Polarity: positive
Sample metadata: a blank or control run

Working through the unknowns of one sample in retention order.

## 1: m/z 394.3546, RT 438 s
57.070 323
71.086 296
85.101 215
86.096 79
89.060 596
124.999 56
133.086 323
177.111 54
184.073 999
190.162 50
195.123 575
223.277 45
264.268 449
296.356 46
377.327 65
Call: No confident match or formula.

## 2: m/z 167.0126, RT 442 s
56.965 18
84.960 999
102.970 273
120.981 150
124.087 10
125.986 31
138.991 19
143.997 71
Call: Likely inorganic or metal-containing ion.

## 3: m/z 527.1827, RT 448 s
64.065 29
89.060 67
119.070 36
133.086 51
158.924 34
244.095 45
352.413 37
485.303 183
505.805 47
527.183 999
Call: Best ion formula, uncertain: C30H32KO6+. This ion alone may not settle the call.
